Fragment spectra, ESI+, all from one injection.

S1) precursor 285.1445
56.049 1 C3H6N+;
124.075 1 C7H10NO+ loss of C6H11NO4;
138.055 2 C7H8NO2+ loss of C6H13NO3;
138.091 1;
177.102 1 C10H13N2O+ loss of C3H8O4;
178.086 1 C10H12NO2+ loss of C3H9NO3;
189.102 1 C11H13N2O+ loss of C2H8O4;
193.097 1 C10H13N2O2+ loss of C3H8O3;
195.113 3 C10H15N2O2+ loss of C3H6O3;
197.092 19 C9H13N2O3+ loss of C4H8O2;
217.097 1;
224.115 10 C11H16N2O3+•;
225.123 10 C11H17N2O3+ loss of C2H4O2;
226.131 5 C11H18N2O3+•;
239.102 15 C11H15N2O4+ loss of C2H6O;
239.139 8 C12H19N2O3+ loss of CH2O2;
249.123 1 C13H17N2O3+ loss of 2 H2O;
252.110 12 C12H16N2O4+•;
253.118 3 C12H17N2O4+ loss of CH4O;
267.134 1 C13H19N2O4+ loss of H2O;
270.121 19 C12H18N2O5+•;
285.144 100 C13H21N2O5+ (precursor)
Assignment: Likely Palythene, CC=CNC1=C(OC)C(=NCC(=O)O)CC(O)(CO)C1 (C13H20N2O5, [M+H]+). Class: Carboxylic acids and derivatives. Estimated probability 0.76. Eluted at 0.7 min.
Possible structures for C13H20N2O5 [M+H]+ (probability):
- Palythene, CC=CNC1=C(OC)C(=NCC(=O)O)CC(O)(CO)C1 (0.76)
- other (0.24)

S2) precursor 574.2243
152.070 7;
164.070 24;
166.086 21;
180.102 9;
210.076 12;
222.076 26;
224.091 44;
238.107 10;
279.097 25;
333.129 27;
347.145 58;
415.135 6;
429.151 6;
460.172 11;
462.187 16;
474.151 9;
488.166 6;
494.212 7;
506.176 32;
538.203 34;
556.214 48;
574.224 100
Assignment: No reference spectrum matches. Candidate ion formulas, none certain: C24H36N3O13+ (100% of fragment height). Top candidate: [M+H]+ of C24H35N3O13. If C24H36N3O13+: fragments: 556.214 C24H34N3O12+, 538.203 C24H32N3O11+, 506.176 C23H28N3O10+, 494.212 C23H32N3O9+, 488.166 C23H26N3O9+, 474.151 C22H24N3O9+, 462.187 C22H28N3O8+, 460.172 C22H26N3O8+, 429.151 C18H25N2O10+, 415.135 C17H23N2O10+, 347.145 C14H23N2O8+, 333.129 C13H21N2O8+, 279.097 C13H15N2O5+, 238.107 C12H16NO4+, 224.091 C11H14NO4+, 222.076 C11H12NO4+, 210.076 C10H12NO4+, 180.102 C10H14NO2+, 166.086 C9H12NO2+, 164.070 C9H10NO2+, 152.070 C8H10NO2+. Neutral losses: 2 H2O to 538.203. Eluted at 0.7 min.

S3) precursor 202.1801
60.044 10 C2H6NO+ loss of C9H18O;
62.060 34 C2H8NO+ loss of C9H16O;
82.065 7 C5H8N+ loss of C6H16O2;
83.049 15 C5H7O+ loss of C6H17NO;
84.044 16 C4H6NO+ loss of C7H18O;
84.081 7 C5H10N+ loss of C6H14O2;
85.064 10 C5H9O+ loss of C6H15NO;
86.060 8 C4H8NO+ loss of C7H16O;
96.080 6 C6H10N+ loss of C5H14O2;
97.065 7 C6H9O+ loss of C5H15NO;
98.060 19 C5H8NO+ loss of C6H16O;
99.044 11 C5H7O2+ loss of C6H17N;
100.075 9 C5H10NO+ loss of C6H14O;
102.091 86 C5H12NO+ loss of C6H12O;
110.060 15;
111.044 12;
124.076 15;
125.059 10;
128.070 21;
142.086 18;
184.097 6;
202.180 100 C11H24NO2+ (precursor)
Assignment: Tentatively 4-Hydroxy-1-(2-hydroxyethyl)-2,2,6,6-tetramethylpiperidine, CC1(C)CC(O)CC(C)(C)N1CCO or a related isomer (C11H23NO2, [M+H]+). Estimated probability 0.69. Eluted at 0.7 min.
Possible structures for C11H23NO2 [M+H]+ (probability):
- 4-Hydroxy-1-(2-hydroxyethyl)-2,2,6,6-tetramethylpiperidine, CC1(C)CC(O)CC(C)(C)N1CCO (0.22)
- other (0.78)

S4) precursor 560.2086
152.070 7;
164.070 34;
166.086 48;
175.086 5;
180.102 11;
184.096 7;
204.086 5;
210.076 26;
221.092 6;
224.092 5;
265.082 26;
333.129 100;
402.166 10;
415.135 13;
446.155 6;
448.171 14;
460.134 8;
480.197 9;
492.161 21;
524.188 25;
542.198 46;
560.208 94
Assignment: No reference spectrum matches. Candidate ion formulas, none certain: C23H34N3O13+ (100% of fragment height). Top candidate: [M+H]+ of C23H33N3O13. If C23H34N3O13+: main product ions: 542.198 C23H32N3O12+, 524.188 C23H30N3O11+, 492.161 C22H26N3O10+, 480.197 C22H30N3O9+, 460.134 C21H22N3O9+, 448.171 C21H26N3O8+, 446.155 C21H24N3O8+, 415.135 C17H23N2O10+, 402.166 C20H24N3O6+, 333.129 C13H21N2O8+, 265.082 C12H13N2O5+, 224.092 C11H14NO4+, 221.092 C11H13N2O3+, 210.076 C10H12NO4+, 204.086 C8H14NO5+, 184.096 C9H14NO3+, 180.102 C10H14NO2+, 175.086 C10H11N2O+, 166.086 C9H12NO2+, 164.070 C9H10NO2+, 152.070 C8H10NO2+. Neutral losses: H2O to 542.198, 2 H2O to 524.188. Eluted at 0.7 min.

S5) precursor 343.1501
70.065 5 C4H8N+;
99.044 9 C5H7O2+;
110.060 4 C6H8NO+;
115.036 9;
135.023 5;
159.023 10;
171.023 4;
177.034 13;
187.018 4;
201.033 6;
219.044 10;
240.996 10;
253.119 4;
255.098 6 C11H15N2O5+ loss of C4H8O2;
271.006 4;
283.006 16;
283.129 9 C13H19N2O5+ loss of C2H4O2;
297.108 11 C13H17N2O6+ loss of C2H6O;
297.145 7 C14H21N2O5+ loss of CH2O2;
325.139 5 C15H21N2O6+ loss of H2O;
328.127 8 C14H20N2O7+•;
343.151 100 C15H23N2O7+ (precursor)
Assignment: Ion formula probably C15H23N2O7+. This ion alone may not settle the call. Estimated probability 0.61. Eluted at 0.7 min.

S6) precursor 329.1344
83.049 5 C5H7O+;
111.044 3 C6H7O2+;
126.055 3 C6H8NO2+;
128.070 4 C6H10NO2+;
134.060 3 C8H8NO+ loss of C6H13NO6;
138.055 4 C7H8NO2+ loss of C7H13NO5;
178.049 3 C9H8NO3+ loss of C5H13NO4;
182.081 3 C9H12NO3+ loss of C5H9NO4;
197.093 3 C9H13N2O3+ loss of C5H8O4;
233.092 4 C12H13N2O3+ loss of C2H8O4;
237.087 3 C11H13N2O4+ loss of C3H8O3;
239.103 4 C11H15N2O4+ loss of C3H6O3;
241.083 4;
268.106 3 C12H16N2O5+•;
269.114 9 C12H17N2O5+ loss of C2H4O2;
279.099 5;
283.093 8 C12H15N2O6+ loss of C2H6O;
283.129 9 C13H19N2O5+ loss of CH2O2;
296.101 3;
311.125 5;
314.110 4 C13H18N2O7+•;
329.135 100 C14H21N2O7+ (precursor)
Assignment: Likely formula C14H20N2O7 ([M+H]+, ion C14H21N2O7+). Class: Carboxylic acids and derivatives. Estimated probability 0.85. Eluted at 0.7 min.
Possible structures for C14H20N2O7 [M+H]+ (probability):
- CC=C(NC1=C(OC)C(=NCC(=O)O)CC(O)(CO)C1)C(=O)O (0.20)
- COC1=C(NCC(=O)O)CC(=CO)C=C1NC(C(=O)O)C(C)O (0.06)
- other (0.74)

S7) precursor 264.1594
81.033 3 C5H5O+ loss of C10H17NO2;
83.049 1 C5H7O+ loss of C10H15NO2;
84.044 2 C4H6NO+ loss of C11H16O2;
98.060 1 C5H8NO+ loss of C10H14O2;
109.028 1 C6H5O2+ loss of C9H17NO;
111.044 1 C6H7O2+ loss of C9H15NO;
126.055 3 C6H8NO2+ loss of C9H14O;
128.070 1 C6H10NO2+ loss of C9H12O;
144.066 1 C6H10NO3+ loss of C9H12;
146.096 1 C10H12N+ loss of C5H10O3;
162.091 1 C10H12NO+ loss of C5H10O2;
168.066 1 C8H10NO3+ loss of C7H12;
196.097 3 C10H14NO3+ loss of C5H8;
202.122 3 C13H16NO+ loss of C2H6O2;
204.102 2 C12H14NO2+ loss of C3H8O;
218.117 2 C13H16NO2+ loss of C2H6O;
220.133 4 C13H18NO2+ loss of C2H4O;
246.076 1;
246.097 1;
246.112 4;
246.149 2 C15H20NO2+ loss of H2O;
264.159 100 C15H22NO3+ (precursor)
Assignment: Likely formula C15H21NO3 ([M+H]+, ion C15H22NO3+). Estimated probability 0.73. Eluted at 0.7 min.

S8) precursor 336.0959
69.033 2;
73.028 3;
75.044 40 C3H7O2+;
81.033 6 C5H5O+;
85.028 8 C4H5O2+;
93.054 100 C3H9O3+;
97.028 3;
99.044 6 C5H7O2+;
109.028 20 C6H5O2+;
110.036 6;
110.081 4;
111.044 2;
126.055 3;
127.039 26 C6H7O3+;
162.112 2;
180.102 2;
191.001 44 C6H7O5S+ loss of C3H15NO5;
209.011 18 C6H9O6S+ loss of C3H13NO4;
226.038 2;
227.022 2;
265.038 9 C9H13O7S+ loss of H9NO3;
319.069 3
Assignment: Tentatively O=S(=O)(O)CC1OC(OCC(O)CO)C(O)C(O)C1O or a related isomer (C9H18O10S, [M+NH4]+). Class: Glycerolipids. Estimated probability 0.68. Eluted at 0.7 min.
Possible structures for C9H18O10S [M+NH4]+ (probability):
- O=S(=O)(O)CC1OC(OCC(O)CO)C(O)C(O)C1O (0.68)
- O=S(=O)(O)CC1OC(OC(CO)CO)C(O)C(O)C1O (0.09)
- other (0.23)

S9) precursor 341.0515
115.036 100 C3H8NaO3+;
146.972 2;
149.021 10;
157.047 1;
207.063 2;
212.983 6;
230.993 29;
249.004 24 C6H10NaO7S+ loss of C3H8O3;
281.018 1;
323.087 2;
323.124 2;
341.051 46 C9H18NaO10S+ (precursor)
Assignment: Likely O=S(=O)(O)CC1OC(OCC(O)CO)C(O)C(O)C1O or a close isomer (C9H18O10S, [M+Na]+). Class: Glycerolipids. Estimated probability 0.71. Eluted at 0.8 min.
Possible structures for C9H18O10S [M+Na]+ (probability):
- O=S(=O)(O)CC1OC(OCC(O)CO)C(O)C(O)C1O (0.71)
- O=S(=O)(O)CC1OC(OC(CO)CO)C(O)C(O)C1O (0.13)
- other (0.16)

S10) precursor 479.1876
84.044 4 C4H6NO+;
96.044 2;
98.060 4 C5H8NO+;
109.028 2;
111.044 2;
125.060 2;
126.055 28 C6H8NO2+;
128.071 2;
138.055 100 C7H8NO2+;
142.086 2;
144.065 22 C6H10NO3+;
152.070 2;
168.065 43 C8H10NO3+;
186.076 55 C8H12NO4+;
202.107 2;
204.087 98 C8H14NO5+;
268.968 2;
276.108 6 C11H18NO7+;
333.130 2;
447.172 3;
461.118 3;
462.153 2
Assignment: Likely (NAG)(NAM)-None, CC(=O)NC1C(OC2C(CO)OC(O)C(NC(C)=O)C2OC(C)C(=O)O)OC(CO)C(O)C1O or a close isomer (C19H32N2O13, [M+H-H2O]+). Class: Organooxygen compounds. Estimated probability 0.82. Eluted at 0.8 min.
Possible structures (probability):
- (NAG)(NAM)-None, CC(=O)NC1C(OC2C(CO)OC(O)C(NC(C)=O)C2OC(C)C(=O)O)OC(CO)C(O)C1O as [M+H-H2O]+ (0.48)
- (NAG)(anNAM)-None, CC(=O)NC1C(OC2C3COC(O3)C(NC(C)=O)C2OC(C)C(=O)O)OC(CO)C(O)C1O as [M+H]+ (0.07)
- beta-MurNAc-(1->4)-GlcpNAc, CC(=O)NC1C(O)OC(CO)C(OC2OC(CO)C(O)C(OC(C)C(=O)O)C2NC(C)=O)C1O as [M+H-H2O]+ (0.07)
- CC(=O)NC1C(OC(=O)C(C)OC2C(O)C(CO)OC(O)C2NC(C)=O)OC(CO)C(O)C1O as [M+H-H2O]+ (0.03)
- other (0.35)

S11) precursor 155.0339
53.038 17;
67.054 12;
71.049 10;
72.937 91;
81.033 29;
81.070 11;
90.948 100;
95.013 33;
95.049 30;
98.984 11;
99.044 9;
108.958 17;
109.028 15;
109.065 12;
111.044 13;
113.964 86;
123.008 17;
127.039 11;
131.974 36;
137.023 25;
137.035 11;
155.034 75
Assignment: The ion is C7H7O4+. A better scan would help confirm this. Much of the strong signal is not assigned to this ion. Eluted at 0.8 min.

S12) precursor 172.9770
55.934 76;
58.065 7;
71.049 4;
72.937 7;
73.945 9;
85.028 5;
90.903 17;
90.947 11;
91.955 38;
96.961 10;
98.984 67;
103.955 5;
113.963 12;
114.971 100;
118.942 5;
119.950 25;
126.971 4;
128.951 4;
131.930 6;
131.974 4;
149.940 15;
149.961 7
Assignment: Reads as inorganic or metal-containing ion. Estimated probability 0.80. Eluted at 0.8 min.

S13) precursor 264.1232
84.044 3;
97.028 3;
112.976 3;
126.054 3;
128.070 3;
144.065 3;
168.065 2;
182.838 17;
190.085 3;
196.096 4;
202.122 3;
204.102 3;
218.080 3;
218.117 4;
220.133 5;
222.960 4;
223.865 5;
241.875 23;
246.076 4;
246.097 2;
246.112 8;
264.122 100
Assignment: Ion formula probably C14H18NO4+. Eluted at 0.8 min.

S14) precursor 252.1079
85.028 7 C4H5O2+ loss of C5H13NO5;
95.012 11 C5H3O2+ loss of C4H15NO5;
97.028 12 C5H5O2+ loss of C4H13NO5;
103.039 10 C4H7O3+ loss of C5H11NO4;
104.107 9;
110.039 9;
113.023 18 C5H5O3+ loss of C4H13NO4;
115.038 8 C5H7O3+ loss of C4H11NO4;
121.028 9 C7H5O2+ loss of C2H13NO5;
127.039 100 C6H7O3+ loss of C3H11NO4;
130.966 20;
139.039 7 C7H7O3+ loss of C2H11NO4;
148.976 24;
167.034 7 C8H7O4+ loss of CH11NO3;
179.929 8;
185.044 10 C8H9O5+ loss of CH9NO2;
197.940 7;
199.060 9 C9H11O5+ loss of 2 H2O + NH3;
234.076 22;
234.096 7;
234.112 12;
252.106 12 C9H18NO7+ (precursor)
Assignment: Likely formula C9H14O7 ([M+NH4]+, ion C9H18NO7+). Estimated probability 0.86. Eluted at 0.9 min.

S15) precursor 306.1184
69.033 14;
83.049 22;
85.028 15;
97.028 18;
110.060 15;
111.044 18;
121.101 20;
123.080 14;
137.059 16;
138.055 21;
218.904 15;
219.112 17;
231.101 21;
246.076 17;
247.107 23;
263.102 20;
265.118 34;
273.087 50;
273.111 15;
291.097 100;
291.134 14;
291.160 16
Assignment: Ion formula probably C12H20NO8+. A better scan would help confirm this. Eluted at 0.9 min.

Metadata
Mass spectrometer: Orbitrap Fusion Lumos
Study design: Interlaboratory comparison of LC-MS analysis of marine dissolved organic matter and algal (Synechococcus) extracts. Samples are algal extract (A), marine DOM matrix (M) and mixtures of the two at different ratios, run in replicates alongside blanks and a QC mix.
This injection: material: algal extract mixed with marine dissolved organic matter; method: positive mode, MS2, Orbitrap Fusion Lumos
Dataset: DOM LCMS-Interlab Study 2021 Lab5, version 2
